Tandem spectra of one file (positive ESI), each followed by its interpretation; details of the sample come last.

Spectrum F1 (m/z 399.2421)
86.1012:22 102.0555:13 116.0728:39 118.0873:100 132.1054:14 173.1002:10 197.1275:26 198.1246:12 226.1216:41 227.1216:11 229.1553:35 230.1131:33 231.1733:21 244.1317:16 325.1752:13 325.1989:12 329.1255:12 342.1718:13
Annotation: Fragments with one fitting formula: 118.0873 C5H12NO2+, 102.0555 C4H8NO2+. tR 3.2 min.

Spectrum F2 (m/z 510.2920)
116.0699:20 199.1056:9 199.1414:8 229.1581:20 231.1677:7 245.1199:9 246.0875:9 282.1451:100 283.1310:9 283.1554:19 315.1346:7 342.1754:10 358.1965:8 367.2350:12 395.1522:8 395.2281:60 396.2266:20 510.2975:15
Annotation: Fragments with one fitting formula: 116.0699 C5H10NO2+. tR 3.7 min.

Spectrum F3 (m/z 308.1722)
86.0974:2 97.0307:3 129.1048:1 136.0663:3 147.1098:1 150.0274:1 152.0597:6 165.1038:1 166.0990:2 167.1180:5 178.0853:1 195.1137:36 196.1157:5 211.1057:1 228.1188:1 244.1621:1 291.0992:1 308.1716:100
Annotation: Best ion formula, uncertain: C14H22N5O3+. This scan alone may not settle the call. Estimated probability 0.75. tR 0.9 min.
Annotated peaks: m/z 86.0974 C5H12N+; m/z 165.1038 C9H13N2O+ (C5H9N3O2 lost); m/z 167.1180 C9H15N2O+ (C5H7N3O2 lost); m/z 195.1137 C10H15N2O2+ (C4H7N3O lost)

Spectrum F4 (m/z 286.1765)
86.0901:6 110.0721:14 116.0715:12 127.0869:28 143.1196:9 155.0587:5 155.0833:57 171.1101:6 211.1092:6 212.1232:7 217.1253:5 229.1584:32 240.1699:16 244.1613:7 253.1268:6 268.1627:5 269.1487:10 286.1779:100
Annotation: Best ion formula, uncertain: C13H24N3O4+. This scan alone may not settle the call. tR 1.3 min.

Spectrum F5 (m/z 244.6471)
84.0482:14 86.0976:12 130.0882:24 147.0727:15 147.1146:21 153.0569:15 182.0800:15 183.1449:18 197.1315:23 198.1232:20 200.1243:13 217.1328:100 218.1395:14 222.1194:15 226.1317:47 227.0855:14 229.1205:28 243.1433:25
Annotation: No annotation. tR 1.5 min.

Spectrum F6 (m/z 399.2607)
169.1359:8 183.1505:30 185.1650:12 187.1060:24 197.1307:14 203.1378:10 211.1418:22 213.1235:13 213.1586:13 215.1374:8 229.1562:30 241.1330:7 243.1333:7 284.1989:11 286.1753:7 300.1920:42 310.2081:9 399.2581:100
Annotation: Likely formula C19H34N4O5 ([M+H]+, ion C19H35N4O5+). Class: Polypeptides. This scan alone may not settle the call. Estimated probability 0.85. tR 2.3 min.
Annotated peaks: m/z 183.1505 C10H19N2O+; m/z 185.1650 C10H21N2O+; m/z 187.1060 C8H15N2O3+; m/z 197.1307 C15H17+; m/z 203.1378 C9H19N2O3+ (C10H16N2O2 lost); m/z 213.1235 C10H17N2O3+ (C9H18N2O2 lost); m/z 213.1586 C11H21N2O2+ (C8H14N2O3 lost); m/z 215.1374 C10H19N2O3+ (C9H16N2O2 lost); m/z 243.1333 C11H19N2O4+ (C8H16N2O lost); m/z 286.1753 C13H24N3O4+ (C6H11NO lost); m/z 300.1920 C14H26N3O4+ (C5H9NO lost); m/z 399.2581 precursor

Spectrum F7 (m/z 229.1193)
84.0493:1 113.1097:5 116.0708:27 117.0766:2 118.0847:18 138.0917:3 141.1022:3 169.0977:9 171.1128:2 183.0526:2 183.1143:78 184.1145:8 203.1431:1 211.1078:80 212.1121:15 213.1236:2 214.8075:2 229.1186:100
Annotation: Likely formula C10H16N2O4 ([M+H]+, ion C10H17N2O4+). Class: Carboxylic acids and derivatives. Estimated probability 0.89. tR 1.4 min.
Annotated peaks: m/z 116.0708 C5H10NO2+ (C5H7NO2 lost); m/z 118.0847 C5H12NO2+ (C5H5NO2 lost); m/z 141.1022 C7H13N2O+ (C3H4O3 lost); m/z 169.0977 C8H13N2O2+ (C2H4O2 lost); m/z 183.1143 C9H15N2O2+ (CH2O2 lost); m/z 211.1078 C10H15N2O3+ (H2O lost); m/z 229.1186 precursor
Chance of each structure for C10H16N2O4 [M+H]+: 0.30 Pyroglutamylvaline, CC(C)C(NC(=O)C1CCC(=O)N1)C(=O)O; 0.11 3-(3,6-dioxo-5-propan-2-ylpiperazin-2-yl)propanoic acid, CC(C)C1NC(=O)C(CCC(=O)O)NC1=O; 0.59 other

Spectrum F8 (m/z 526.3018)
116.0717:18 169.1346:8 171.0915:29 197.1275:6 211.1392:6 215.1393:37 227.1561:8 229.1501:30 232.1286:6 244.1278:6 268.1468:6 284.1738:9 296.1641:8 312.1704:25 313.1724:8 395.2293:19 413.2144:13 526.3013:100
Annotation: Fragments with one fitting formula: 116.0717 C5H10NO2+. tR 3.6 min.

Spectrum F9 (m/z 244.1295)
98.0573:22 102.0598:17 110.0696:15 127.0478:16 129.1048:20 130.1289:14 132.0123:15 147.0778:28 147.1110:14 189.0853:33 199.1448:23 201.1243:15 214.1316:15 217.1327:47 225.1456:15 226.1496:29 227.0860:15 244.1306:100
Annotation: Losses from the precursor: HNCO to 201.1243. Fragments with one fitting formula: 147.1110 C6H15N2O2+. tR 1.4 min.

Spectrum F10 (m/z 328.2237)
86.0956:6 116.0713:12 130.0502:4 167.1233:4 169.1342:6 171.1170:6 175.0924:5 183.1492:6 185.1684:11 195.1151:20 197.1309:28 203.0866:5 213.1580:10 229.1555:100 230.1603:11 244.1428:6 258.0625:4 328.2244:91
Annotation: Best ion formula, uncertain: C16H30N3O4+. Class: Carboxylic acids and derivatives. Estimated probability 0.63. tR 2.3 min.
Annotated peaks: m/z 86.0956 C5H12N+; m/z 116.0713 C5H10NO2+; m/z 130.0502 C5H8NO3+ (C11H22N2O lost); m/z 169.1342 C9H17N2O+ (C7H13NO3 lost); m/z 171.1170 C13H15+ (C3H15N3O4 lost); m/z 183.1492 C10H19N2O+ (C6H11NO3 lost); m/z 195.1151 C15H15+ (CH15N3O4 lost); m/z 197.1309 C15H17+ (CH13N3O4 lost); m/z 213.1580 C11H21N2O2+ (C5H9NO2 lost); m/z 229.1555 C11H21N2O3+ (C5H9NO lost); m/z 244.1428 C14H18N3O+ (C2H12O3 lost); m/z 328.2244 precursor
Chance of each structure for C16H29N3O4 [M+H]+: 0.20 Diprotin B, CC(C)CC(NC(=O)C1CCCN1C(=O)C(N)C(C)C)C(=O)O; 0.17 CCC(C)C(NC(=O)C1CCCN1C(=O)C(N)C(C)C)C(=O)O; 0.04 Val-Leu-Pro, CC(C)CC(NC(=O)C(N)C(C)C)C(=O)N1CCCC1C(=O)O; 0.59 other

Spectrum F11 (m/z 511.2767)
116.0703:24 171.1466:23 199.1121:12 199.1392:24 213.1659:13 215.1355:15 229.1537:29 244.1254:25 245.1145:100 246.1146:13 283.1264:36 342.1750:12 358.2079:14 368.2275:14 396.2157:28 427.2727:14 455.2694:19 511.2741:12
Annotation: Fragments with one fitting formula: 116.0703 C5H10NO2+. tR 3.5 min.

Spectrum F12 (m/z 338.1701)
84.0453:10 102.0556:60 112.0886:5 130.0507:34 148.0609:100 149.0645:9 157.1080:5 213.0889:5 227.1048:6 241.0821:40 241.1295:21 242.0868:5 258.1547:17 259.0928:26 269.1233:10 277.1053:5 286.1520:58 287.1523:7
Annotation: Fragments with one fitting formula: 102.0556 C4H8NO2+, 84.0453 C4H6NO+. Formula candidates: C16H24N3O5+ 0.17. tR 0.9 min.

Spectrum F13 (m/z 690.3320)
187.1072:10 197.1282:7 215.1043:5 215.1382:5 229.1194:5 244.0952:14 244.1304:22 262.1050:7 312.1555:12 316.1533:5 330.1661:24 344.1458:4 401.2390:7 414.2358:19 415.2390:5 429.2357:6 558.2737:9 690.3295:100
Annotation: Likely formula C28H47N7O13 ([M+H]+, ion C28H48N7O13+). Estimated probability 0.76. tR 1.8 min.
Annotated peaks: m/z 187.1072 C8H15N2O3+; m/z 197.1282 C10H17N2O2+; m/z 215.1382 C10H19N2O3+; m/z 690.3295 precursor

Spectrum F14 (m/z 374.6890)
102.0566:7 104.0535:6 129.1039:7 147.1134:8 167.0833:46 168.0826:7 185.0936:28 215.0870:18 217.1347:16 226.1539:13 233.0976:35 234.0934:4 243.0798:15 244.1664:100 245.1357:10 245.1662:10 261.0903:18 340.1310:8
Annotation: Fragments with one fitting formula: 129.1039 C6H13N2O+, 102.0566 C4H8NO2+. tR 2.5 min.

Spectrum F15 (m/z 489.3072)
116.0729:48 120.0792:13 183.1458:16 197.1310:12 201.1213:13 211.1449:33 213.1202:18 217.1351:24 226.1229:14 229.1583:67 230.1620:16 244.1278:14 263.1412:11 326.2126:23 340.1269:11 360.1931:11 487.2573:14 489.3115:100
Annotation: Best ion formula, uncertain: C26H41N4O5+. This scan alone may not settle the call. Estimated probability 0.81. tR 3.4 min.
Annotated peaks: m/z 120.0792 C8H10N+; m/z 197.1310 C15H17+; m/z 201.1213 C9H17N2O3+; m/z 211.1449 C11H19N2O2+; m/z 213.1202 C5H17N4O5+; m/z 217.1351 C13H17N2O+; m/z 226.1229 C15H16NO+; m/z 229.1583 C16H21O+; m/z 244.1278 C10H18N3O4+; m/z 326.2126 C21H28NO2+ (C5H13N3O3 lost); m/z 489.3115 precursor

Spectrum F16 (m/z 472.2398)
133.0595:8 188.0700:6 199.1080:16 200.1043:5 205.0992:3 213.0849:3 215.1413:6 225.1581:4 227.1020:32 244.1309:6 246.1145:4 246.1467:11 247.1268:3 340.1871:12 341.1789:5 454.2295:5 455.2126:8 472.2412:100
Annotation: Losses from the precursor: NH3 to 455.2126, H2O to 454.2295. Formula candidates: C25H34N3O6+ 0.34. tR 1.0 min.

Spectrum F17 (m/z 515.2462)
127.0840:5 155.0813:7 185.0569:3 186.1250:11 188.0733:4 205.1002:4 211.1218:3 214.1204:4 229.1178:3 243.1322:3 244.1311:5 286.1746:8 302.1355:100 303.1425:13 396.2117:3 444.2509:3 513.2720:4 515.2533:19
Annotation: Likely formula C21H34N6O9 ([M+H]+, ion C21H35N6O9+). Estimated probability 0.89. tR 1.3 min.
Annotated peaks: m/z 155.0813 C7H11N2O2+; m/z 205.1002 C16H13+
Chance of each structure for C21H34N6O9 [M+H]+: 0.13 CC(C)C(NC(=O)C(N)CC(N)=O)C(=O)N1CCCC1C(=O)NCC(=O)NC(CCC(=O)O)C(=O)O (in silico); 0.87 other

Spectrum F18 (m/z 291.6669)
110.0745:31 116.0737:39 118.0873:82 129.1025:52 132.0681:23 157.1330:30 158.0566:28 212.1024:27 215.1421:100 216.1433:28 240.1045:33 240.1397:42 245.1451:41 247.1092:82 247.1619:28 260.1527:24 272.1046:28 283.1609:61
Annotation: No confident match or formula. tR 1.5 min.

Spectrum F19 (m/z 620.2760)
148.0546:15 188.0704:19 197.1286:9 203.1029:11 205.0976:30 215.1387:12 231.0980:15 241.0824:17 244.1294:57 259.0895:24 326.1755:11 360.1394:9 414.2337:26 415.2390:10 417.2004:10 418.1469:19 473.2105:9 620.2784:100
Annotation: Likely formula C25H41N5O13 ([M+H]+, ion C25H42N5O13+). Class: Polypeptides. This scan alone may not settle the call. Estimated probability 0.85. tR 1.1 min.
Annotated peaks: m/z 188.0704 C11H10NO2+; m/z 197.1286 C10H17N2O2+; m/z 203.1029 C8H15N2O4+; m/z 205.0976 C11H13N2O2+; m/z 215.1387 C10H19N2O3+; m/z 231.0980 C9H15N2O5+; m/z 241.0824 C10H13N2O5+; m/z 244.1294 C10H18N3O4+; m/z 326.1755 C20H24NO3+; m/z 418.1469 C16H24N3O10+; m/z 620.2784 precursor

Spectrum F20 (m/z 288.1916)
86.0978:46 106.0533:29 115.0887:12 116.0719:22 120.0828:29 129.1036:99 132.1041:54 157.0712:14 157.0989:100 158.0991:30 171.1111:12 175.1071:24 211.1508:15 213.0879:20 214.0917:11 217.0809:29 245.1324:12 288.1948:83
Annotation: Ion formula C13H26N3O4+; adduct and structure open. This scan alone may not settle the call. tR 2.2 min.

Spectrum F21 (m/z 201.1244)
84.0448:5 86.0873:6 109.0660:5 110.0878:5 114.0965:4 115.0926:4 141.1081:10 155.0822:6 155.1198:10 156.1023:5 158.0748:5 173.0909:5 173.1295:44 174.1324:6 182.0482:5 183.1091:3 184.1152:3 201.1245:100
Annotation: Best ion formula, uncertain: C9H17N2O3+. This scan alone may not settle the call. Estimated probability 0.73. tR 1.5 min.
Annotated peaks: m/z 84.0448 C4H6NO+ (C5H11NO2 lost); m/z 109.0660 C7H9O+ (C2H8N2O2 lost); m/z 155.0822 C7H11N2O2+ (C2H6O lost); m/z 156.1023 C8H14NO2+ (CH3NO lost); m/z 173.0909 C7H13N2O3+ (C2H4 lost); m/z 173.1295 C8H17N2O2+ (CO lost); m/z 201.1245 precursor
Chance of each structure for C9H16N2O3 [M+H]+: 0.10 CC(C)CC1N=C(O)C(CO)N=C1O; 0.05 Cyclo-(Ile-Ser), CCC(C)C1NC(=O)C(CO)NC1=O; 0.04 4-butan-2-yl-2-methyl-5-oxoimidazolidine-2-carboxylic acid, CCC(C)C1NC(C)(C(=O)O)NC1=O; 0.81 other

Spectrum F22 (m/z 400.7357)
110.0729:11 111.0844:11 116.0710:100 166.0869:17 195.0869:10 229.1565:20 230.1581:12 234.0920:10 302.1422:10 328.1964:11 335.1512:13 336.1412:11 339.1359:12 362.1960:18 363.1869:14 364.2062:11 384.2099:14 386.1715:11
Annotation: Fragments with one fitting formula: 116.0710 C5H10NO2+. tR 3.7 min.

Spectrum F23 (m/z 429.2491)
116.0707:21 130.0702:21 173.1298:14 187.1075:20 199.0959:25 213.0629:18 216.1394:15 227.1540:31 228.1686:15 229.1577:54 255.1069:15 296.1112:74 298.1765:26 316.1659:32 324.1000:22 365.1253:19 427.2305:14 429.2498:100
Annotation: Fragments with one fitting formula: 116.0707 C5H10NO2+. tR 3.6 min.

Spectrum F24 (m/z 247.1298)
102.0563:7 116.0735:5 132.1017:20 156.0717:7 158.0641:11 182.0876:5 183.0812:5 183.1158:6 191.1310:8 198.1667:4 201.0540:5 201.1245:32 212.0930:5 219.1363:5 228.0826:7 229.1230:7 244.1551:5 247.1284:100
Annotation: Best ion formula, uncertain: C10H19N2O5+. Another ion of the same compound would help confirm this. tR 1.0 min.

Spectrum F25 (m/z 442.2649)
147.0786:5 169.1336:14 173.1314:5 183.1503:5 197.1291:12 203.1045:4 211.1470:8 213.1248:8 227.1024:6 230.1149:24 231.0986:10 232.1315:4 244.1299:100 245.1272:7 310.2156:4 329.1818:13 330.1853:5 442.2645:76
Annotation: Best ion formula, uncertain: C20H36N5O6+. Estimated probability 0.65. tR 1.8 min.
Annotated peaks: m/z 169.1336 C9H17N2O+; m/z 173.1314 C13H17+; m/z 183.1503 C10H19N2O+; m/z 197.1291 C10H17N2O2+; m/z 211.1470 C16H19+; m/z 227.1024 C10H15N2O4+; m/z 244.1299 C10H18N3O4+ (C10H18N2O2 lost); m/z 442.2645 precursor

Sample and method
Sample origin: Staphylococcus epidermidis
Mass spectrometer: maXis
This injection: material: bacterial culture supernatant extract; setting: healthy human skin isolate; medium: Tryptic Soy Broth; extract: methanol
Dataset: Staphylococcus healthy skin isolates
Accession: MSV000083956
